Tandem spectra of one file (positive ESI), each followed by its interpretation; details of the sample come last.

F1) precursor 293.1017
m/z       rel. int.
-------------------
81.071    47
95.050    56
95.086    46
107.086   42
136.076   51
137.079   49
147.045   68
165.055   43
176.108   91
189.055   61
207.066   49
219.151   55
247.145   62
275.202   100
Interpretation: Tentative composition C15H17O6+. This ion alone may not settle the call. Retention 11.2 min.
Peak formulas, by exact mass: 207.066 C11H11O4+ (C4H6O2 lost); 189.055 C11H9O3+ (C4H8O3 lost); 165.055 C9H9O3+ (C6H8O3 lost); 147.045 C9H7O2+ (C6H10O4 lost); 107.086 C8H11+ (C7H6O6 lost); 95.086 C7H11+ (C8H6O6 lost); 95.050 C6H7O+ (C9H10O5 lost); 81.071 C6H9+

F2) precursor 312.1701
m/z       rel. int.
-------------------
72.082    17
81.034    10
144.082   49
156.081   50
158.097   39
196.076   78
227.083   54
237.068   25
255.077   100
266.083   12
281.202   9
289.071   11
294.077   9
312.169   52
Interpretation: Small ions: 158.097 C11H12N+, 156.081 C11H10N+, 144.082 C10H10N+, 81.034 C5H5O+, 72.082 C4H10N+. No formula scored well. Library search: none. Retention 11.2 min.

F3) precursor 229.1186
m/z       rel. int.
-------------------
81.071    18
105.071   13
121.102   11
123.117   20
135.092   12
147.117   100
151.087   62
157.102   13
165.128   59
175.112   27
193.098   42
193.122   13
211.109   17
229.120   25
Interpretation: The ion is C10H17N2O4+. A better scan would help confirm this. Retention 11.2 min.

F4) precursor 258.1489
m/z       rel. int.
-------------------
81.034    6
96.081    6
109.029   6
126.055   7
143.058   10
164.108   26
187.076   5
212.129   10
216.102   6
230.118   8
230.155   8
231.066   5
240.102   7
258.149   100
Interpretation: Tentative composition C16H20NO2+. Retention 11.2 min.
Peak formulas, by exact mass: 258.149 precursor; 230.155 C15H20NO+ (CO lost); 230.118 C14H16NO2+ (C2H4 lost); 216.102 C13H14NO2+ (C3H6 lost); 187.076 C12H11O2+ (C4H9N lost); 164.108 C10H14NO+ (C6H6O lost); 126.055 C6H8NO2+ (C10H12 lost); 109.029 C6H5O2+ (C10H15N lost); 96.081 C6H10N+ (C10H10O2 lost); 81.034 C5H5O+ (C11H15NO lost)

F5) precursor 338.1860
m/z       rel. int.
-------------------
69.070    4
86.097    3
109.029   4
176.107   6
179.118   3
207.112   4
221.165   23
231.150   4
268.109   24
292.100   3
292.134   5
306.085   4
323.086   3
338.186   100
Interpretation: Formula candidates: C20H24N3O2+, score 0.57. Top candidate: [M+H]+ of C20H23N3O2. Assuming C20H24N3O2+: fragments: 292.134 C19H18NO2+, 268.109 C15H14N3O2+, 231.150 C14H19N2O+, 179.118 C10H15N2O+, 109.029 C6H5O2+, 86.097 C5H12N+, 69.070 C5H9+. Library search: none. Retention 11.2 min.

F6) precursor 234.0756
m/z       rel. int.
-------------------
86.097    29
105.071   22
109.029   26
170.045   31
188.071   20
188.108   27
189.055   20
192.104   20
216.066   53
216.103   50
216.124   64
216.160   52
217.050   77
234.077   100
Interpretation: The ion is C12H12NO4+. Retention 11.2 min.

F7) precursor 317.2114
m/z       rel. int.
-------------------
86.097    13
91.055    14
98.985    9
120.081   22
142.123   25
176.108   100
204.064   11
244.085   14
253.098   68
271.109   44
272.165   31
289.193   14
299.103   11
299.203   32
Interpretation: Losses from the precursor: H2O to 299.203. Small ions: 142.123 C8H16NO+, 91.055 C7H7+, 86.097 C5H12N+. No formula scored well. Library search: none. Retention 11.2 min.

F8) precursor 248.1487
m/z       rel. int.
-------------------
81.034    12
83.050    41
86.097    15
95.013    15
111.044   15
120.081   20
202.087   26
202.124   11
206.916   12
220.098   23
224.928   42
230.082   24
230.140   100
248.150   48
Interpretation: Tentative composition C11H22NO5+. The call may need more than this one scan. Retention 11.2 min.
Possible structures for C11H21NO5 [M+H]+ (probability): OCC1OC(O)(CN2CCCCC2)C(O)C1O 0.13; 2-(piperidin-1-ylmethyl)oxane-2,3,4,5-tetrol, OC1COC(O)(CN2CCCCC2)C(O)C1O 0.06; OCC1(O)OC(CN2CCCCC2)C(O)C1O 0.03; something else 0.78
Peak formulas, by exact mass: 248.150 precursor; 230.140 C11H20NO4+ (H2O lost); 120.081 C8H10N+ (C3H12O5 lost); 111.044 C6H7O2+ (C5H15NO3 lost); 95.013 C5H3O2+ (C6H19NO3 lost); 86.097 C5H12N+ (C6H10O5 lost); 83.050 C5H7O+ (C6H15NO4 lost); 81.034 C5H5O+ (C6H17NO4 lost)

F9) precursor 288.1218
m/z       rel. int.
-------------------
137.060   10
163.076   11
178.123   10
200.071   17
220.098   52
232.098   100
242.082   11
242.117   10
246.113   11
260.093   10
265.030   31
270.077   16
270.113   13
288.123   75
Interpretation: Tentative composition C16H18NO4+. A better scan would help confirm this. Retention 11.2 min.
Peak formulas, by exact mass: 288.123 precursor; 270.113 C16H16NO3+ (H2O lost); 260.093 C14H14NO4+ (C2H4 lost); 246.113 C14H16NO3+ (C2H2O lost); 242.082 C14H12NO3+ (C2H6O lost); 232.098 C13H14NO3+ (C3H4O lost); 220.098 C12H14NO3+ (C4H4O lost); 200.071 C12H10NO2+ (C4H8O2 lost); 163.076 C10H11O2+ (C6H7NO2 lost); 137.060 C8H9O2+ (C8H9NO2 lost)

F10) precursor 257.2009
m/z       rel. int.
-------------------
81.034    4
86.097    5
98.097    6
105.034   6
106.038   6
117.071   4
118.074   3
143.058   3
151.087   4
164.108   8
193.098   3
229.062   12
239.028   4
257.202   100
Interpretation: Small ions: 117.071 C9H9+, 98.097 C6H12N+, 86.097 C5H12N+. Commonly read as 86.097 (leucine or isoleucine immonium), though other structures fit. No formula scored well. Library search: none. Retention 11.2 min.

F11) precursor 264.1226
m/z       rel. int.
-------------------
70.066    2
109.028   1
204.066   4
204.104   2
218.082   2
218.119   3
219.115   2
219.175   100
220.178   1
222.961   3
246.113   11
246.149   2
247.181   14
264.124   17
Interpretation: Tentative composition C14H18NO4+. The call may need more than this one scan. Much of the strong signal is not assigned to this ion. Retention 11.2 min.

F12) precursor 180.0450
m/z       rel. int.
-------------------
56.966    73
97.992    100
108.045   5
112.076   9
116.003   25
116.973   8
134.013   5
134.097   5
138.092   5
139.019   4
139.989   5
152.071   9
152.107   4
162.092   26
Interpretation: Probably not a sample metabolite as such: calcium adduct ion, CaC6H10N3O+. Retention 11.2 min.

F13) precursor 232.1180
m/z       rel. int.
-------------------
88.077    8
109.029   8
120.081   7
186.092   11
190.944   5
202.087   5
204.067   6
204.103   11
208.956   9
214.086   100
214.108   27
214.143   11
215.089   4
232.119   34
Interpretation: Tentative composition C10H18NO5+. A better scan would help confirm this. Retention 11.2 min.

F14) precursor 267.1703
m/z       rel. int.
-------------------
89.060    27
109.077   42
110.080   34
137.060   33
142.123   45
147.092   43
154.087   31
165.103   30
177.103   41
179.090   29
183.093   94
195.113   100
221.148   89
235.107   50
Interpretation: Small ions: 165.103 C9H13N2O+, 154.087 C8H12NO2+, 147.092 C9H11N2+, 142.123 C8H16NO+, 109.077 C6H9N2+, 89.060 C4H9O2+. Commonly read as 89.060 (polyethylene glycol unit), though other structures fit. No formula scored well. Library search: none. Retention 11.2 min.

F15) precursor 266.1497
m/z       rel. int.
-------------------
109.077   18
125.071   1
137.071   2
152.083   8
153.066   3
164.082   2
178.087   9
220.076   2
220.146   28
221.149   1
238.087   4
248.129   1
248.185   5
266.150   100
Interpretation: C13H20N3O3+; most likely C13H19N3O3 as [M+H]+. No structure assigned. Retention 11.2 min.
Peak formulas, by exact mass: 266.150 precursor; 220.146 C12H18N3O+ (CH2O2 lost); 178.087 C10H12NO2+ (C3H8N2O lost); 164.082 C8H10N3O+ (C5H10O2 lost); 153.066 C7H9N2O2+ (C6H11NO lost); 152.083 C7H10N3O+ (C6H10O2 lost); 137.071 C7H9N2O+ (C6H11NO2 lost); 125.071 C6H9N2O+ (C7H11NO2 lost); 109.077 C6H9N2+ (C7H11NO3 lost)

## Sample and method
Source given for the study: cereal vinegar sediment (food)
Instrument: Q Exactive HF-X
Material: cereal vinegar sediment
Extract: 80% methanol
Method: positive mode, HSS T3, Q Exactive HF-X
Data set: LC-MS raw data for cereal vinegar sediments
